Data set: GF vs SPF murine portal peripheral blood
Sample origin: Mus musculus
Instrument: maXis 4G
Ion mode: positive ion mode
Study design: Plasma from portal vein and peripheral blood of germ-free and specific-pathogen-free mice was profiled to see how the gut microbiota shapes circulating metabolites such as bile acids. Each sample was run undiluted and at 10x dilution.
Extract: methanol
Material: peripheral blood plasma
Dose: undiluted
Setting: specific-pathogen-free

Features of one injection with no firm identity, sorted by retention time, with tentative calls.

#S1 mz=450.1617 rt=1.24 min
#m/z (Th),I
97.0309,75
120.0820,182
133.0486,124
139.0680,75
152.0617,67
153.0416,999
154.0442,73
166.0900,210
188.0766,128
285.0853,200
By mass alone: 120.0820 C8H10N+. Commonly read as 120.0820 (phenylalanine immonium), though other structures fit.

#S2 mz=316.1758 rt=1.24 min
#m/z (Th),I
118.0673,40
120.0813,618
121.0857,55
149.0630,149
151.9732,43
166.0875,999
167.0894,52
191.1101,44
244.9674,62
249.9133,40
Best ion formula, uncertain: C15H26NO6+. The call may need more than this one scan.
Peak assignments: m/z 166.0875 C9H12NO2+; m/z 120.0813 C8H10N+

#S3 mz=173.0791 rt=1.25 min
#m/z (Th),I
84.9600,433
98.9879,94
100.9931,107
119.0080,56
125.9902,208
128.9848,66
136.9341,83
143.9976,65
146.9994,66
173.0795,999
Reads as inorganic or metal-containing ion. This scan alone may not settle the call.

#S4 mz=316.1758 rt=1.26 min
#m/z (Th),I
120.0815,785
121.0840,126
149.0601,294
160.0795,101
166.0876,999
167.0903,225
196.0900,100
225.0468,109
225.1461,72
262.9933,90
By mass alone: 166.0876 C9H12NO2+, 120.0815 C8H10N+. Commonly read as 120.0815 (phenylalanine immonium), though other structures fit. Formula candidates: C15H26NO6+ 0.36.

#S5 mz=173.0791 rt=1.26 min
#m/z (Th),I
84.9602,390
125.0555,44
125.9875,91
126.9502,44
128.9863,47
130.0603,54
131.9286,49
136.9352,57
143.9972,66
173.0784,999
Reads as inorganic or metal-containing ion. This scan alone may not settle the call.

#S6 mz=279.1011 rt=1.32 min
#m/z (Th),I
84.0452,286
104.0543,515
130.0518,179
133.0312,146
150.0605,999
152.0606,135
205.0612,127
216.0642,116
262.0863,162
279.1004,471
Best ion formula, uncertain: C10H19N2O5S+.

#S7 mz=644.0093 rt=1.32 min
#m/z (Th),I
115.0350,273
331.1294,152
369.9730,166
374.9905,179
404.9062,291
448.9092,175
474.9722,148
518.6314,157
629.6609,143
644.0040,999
Reads as inorganic or metal-containing ion.

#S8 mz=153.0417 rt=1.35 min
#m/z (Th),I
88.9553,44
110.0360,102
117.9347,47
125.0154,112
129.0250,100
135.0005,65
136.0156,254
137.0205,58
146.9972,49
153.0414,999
Losses from the precursor: NH3 to 136.0156, HNCO to 110.0360.

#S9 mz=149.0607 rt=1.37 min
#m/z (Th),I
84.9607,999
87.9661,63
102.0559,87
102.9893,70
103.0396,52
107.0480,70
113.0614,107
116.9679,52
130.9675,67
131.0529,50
Unassigned.

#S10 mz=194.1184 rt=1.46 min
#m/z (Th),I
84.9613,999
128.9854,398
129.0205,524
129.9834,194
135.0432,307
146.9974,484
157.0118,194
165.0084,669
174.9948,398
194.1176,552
Best ion formula, uncertain: C11H16NO2+. This scan alone may not settle the call. Some main peaks are unassigned, so the spectrum may be mixed.

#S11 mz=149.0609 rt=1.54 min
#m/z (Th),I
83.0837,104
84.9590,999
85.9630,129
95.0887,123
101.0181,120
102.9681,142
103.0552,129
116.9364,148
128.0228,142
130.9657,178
Losses from the precursor: CH2O2 to 103.0552. By mass alone: 103.0552 C8H7+.

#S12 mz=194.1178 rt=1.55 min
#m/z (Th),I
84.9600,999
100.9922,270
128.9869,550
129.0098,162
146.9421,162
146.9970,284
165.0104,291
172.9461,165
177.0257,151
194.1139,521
Unknown.

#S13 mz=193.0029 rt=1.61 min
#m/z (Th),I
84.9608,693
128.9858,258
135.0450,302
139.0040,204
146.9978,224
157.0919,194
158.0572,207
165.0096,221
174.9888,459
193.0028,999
Losses from the precursor: CO to 165.0096, CH2O2 to 146.9978.

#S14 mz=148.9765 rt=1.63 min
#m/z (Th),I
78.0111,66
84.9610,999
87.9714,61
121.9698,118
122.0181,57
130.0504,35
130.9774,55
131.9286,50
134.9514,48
Reads as inorganic or metal-containing ion.

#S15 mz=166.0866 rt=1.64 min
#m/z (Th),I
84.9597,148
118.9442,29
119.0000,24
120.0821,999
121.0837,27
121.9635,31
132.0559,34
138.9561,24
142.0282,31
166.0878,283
Phenylalanine, NC(Cc1ccccc1)C(=O)O; C9H11NO2, [M+H]+. No standard was run. This scan alone may not settle the call.
Peak assignments: m/z 166.0878 C9H12NO2+ (precursor); m/z 120.0821 C8H10N+ phenylalanine immonium
Ranked candidates for C9H11NO2 [M+H]+: 0.91 Phenylalanine, NC(Cc1ccccc1)C(=O)O; 0.09 not listed
